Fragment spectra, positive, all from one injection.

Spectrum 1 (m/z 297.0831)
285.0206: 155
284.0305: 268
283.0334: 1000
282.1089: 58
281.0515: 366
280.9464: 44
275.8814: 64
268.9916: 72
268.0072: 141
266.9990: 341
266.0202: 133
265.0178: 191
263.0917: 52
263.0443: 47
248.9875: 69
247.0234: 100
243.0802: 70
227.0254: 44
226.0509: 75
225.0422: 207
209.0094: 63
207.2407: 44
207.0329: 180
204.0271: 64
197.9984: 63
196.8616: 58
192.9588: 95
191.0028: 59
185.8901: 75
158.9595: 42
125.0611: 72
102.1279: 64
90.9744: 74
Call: Likely siloxane background ion. This scan alone may not settle the call. (p = 0.93). tR 6.0 min.

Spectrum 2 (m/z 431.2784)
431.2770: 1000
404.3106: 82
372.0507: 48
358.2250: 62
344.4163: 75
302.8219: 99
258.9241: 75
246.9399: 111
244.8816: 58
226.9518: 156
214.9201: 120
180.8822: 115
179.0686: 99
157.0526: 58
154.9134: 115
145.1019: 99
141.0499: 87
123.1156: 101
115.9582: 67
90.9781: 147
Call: Ion formula C24H40NaO5+; adduct and structure open. This scan alone may not settle the call. tR 4.9 min.

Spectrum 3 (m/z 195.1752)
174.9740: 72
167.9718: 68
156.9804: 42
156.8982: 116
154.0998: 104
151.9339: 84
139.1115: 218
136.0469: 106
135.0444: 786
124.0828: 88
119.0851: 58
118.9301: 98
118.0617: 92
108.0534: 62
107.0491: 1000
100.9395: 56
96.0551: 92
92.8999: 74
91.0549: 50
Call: Peaks explained: 139.1115 C9H15O+, 91.0549 C7H7+. C13H23O+; most likely C13H22O as [M+H]+. No structure assigned. tR 6.2 min.

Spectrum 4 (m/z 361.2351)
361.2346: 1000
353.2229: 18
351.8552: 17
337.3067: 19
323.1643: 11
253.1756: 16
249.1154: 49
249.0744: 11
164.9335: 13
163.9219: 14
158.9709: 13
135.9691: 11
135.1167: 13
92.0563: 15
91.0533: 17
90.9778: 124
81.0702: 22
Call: Ion formula probably C20H34NaO4+. tR 6.4 min.

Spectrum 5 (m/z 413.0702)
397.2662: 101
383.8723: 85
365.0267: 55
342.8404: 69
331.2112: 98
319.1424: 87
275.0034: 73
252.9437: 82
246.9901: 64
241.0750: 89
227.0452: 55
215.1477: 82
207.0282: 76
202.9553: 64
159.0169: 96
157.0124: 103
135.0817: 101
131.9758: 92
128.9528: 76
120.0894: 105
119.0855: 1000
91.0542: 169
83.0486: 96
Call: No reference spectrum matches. Formula: undetermined. Fragments with one fitting formula: 119.0855 C9H11+, 91.0542 C7H7+. Possible markers: 91.0542 (benzyl or tropylium). tR 5.6 min.

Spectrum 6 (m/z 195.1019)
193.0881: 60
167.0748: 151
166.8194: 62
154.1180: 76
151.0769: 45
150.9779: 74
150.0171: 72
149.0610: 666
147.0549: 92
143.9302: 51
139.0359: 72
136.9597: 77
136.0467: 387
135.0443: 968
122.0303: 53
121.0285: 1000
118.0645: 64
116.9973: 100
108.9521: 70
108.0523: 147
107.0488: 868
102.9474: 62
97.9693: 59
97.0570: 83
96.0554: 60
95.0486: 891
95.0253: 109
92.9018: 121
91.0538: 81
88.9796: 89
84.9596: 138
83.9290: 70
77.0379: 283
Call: C11H15O3+; most likely C11H14O3 as [M+H]+. No structure assigned. This scan alone may not settle the call. (p = 0.74). tR 5.5 min.

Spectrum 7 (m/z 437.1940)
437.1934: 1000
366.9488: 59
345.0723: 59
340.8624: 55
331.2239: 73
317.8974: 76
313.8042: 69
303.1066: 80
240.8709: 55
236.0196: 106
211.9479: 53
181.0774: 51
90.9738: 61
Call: Ion formula probably C24H30NaO6+. This scan alone may not settle the call. tR 5.5 min.

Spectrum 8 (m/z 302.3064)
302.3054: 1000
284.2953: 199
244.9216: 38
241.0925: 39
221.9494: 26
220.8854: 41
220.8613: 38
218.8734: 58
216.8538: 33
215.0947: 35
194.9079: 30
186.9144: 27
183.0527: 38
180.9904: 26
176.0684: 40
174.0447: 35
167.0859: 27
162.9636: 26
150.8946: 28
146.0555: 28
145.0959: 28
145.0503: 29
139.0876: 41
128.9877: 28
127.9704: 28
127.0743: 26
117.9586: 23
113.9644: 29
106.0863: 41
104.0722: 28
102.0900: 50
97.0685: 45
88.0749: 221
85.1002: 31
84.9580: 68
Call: Ion formula probably C18H40NO2+. tR 5.1 min.

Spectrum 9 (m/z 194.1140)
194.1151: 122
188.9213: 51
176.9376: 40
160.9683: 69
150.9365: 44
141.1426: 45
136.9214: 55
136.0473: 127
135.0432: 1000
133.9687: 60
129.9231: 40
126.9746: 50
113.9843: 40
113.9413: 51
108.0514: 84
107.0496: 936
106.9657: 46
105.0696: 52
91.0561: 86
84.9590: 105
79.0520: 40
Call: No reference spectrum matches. Formula: undetermined. tR 5.4 min.

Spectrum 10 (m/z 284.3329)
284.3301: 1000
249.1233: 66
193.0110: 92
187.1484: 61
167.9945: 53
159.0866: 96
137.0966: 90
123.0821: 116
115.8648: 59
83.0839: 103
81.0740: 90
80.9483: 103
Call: Ion formula probably C19H42N+. This scan alone may not settle the call. tR 6.2 min.

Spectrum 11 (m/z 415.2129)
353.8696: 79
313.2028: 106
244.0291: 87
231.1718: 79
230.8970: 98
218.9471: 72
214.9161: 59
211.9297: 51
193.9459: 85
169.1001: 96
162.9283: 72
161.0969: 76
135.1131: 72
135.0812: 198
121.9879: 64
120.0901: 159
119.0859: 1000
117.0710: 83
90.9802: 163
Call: Ion formula probably C24H31O6+. (p = 0.81). tR 5.5 min.

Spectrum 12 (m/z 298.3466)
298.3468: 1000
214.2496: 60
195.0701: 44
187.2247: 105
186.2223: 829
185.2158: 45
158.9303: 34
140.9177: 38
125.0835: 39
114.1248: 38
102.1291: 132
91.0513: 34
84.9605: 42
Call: Ion formula C20H44N+; adduct and structure open. This scan alone may not settle the call. (p = 0.98). tR 5.8 min.

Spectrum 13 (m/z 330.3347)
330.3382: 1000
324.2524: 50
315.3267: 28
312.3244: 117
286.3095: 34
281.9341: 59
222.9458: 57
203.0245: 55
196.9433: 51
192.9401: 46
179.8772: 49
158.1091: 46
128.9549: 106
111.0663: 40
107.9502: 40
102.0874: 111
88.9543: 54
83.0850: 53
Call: Ion formula C20H44NO2+; adduct and structure open. This scan alone may not settle the call. tR 5.8 min.

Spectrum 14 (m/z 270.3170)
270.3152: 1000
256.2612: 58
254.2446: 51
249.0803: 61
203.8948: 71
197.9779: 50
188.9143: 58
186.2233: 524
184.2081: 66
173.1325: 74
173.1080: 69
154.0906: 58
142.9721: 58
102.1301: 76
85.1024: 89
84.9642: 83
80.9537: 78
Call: Ion formula probably C18H40N+. This scan alone may not settle the call. tR 6.1 min.

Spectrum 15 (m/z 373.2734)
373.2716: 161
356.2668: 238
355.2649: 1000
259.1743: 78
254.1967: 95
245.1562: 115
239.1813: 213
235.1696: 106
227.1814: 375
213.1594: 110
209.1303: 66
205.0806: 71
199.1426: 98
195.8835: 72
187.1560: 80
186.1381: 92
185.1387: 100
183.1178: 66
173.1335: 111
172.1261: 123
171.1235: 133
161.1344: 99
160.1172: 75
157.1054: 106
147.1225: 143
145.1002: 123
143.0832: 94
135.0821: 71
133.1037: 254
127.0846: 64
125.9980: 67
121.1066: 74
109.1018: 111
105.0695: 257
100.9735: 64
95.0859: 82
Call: Main product ions: 355.2649 C24H35O2+, 235.1696 C15H23O2+, 145.1002 C11H13+, 109.1018 C8H13+, 105.0695 C8H9+, 95.0859 C7H11+. Ion formula C24H37O3+; adduct and structure open. tR 4.9 min.

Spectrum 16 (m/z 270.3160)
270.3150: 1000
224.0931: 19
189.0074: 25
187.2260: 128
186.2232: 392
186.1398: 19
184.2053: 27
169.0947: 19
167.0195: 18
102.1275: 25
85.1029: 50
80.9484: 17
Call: Ion formula C18H40N+; adduct and structure open. This scan alone may not settle the call. tR 5.2 min.

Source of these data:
Mass spectrometer: maXis
Method: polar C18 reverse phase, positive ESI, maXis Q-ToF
Run type: blank
Data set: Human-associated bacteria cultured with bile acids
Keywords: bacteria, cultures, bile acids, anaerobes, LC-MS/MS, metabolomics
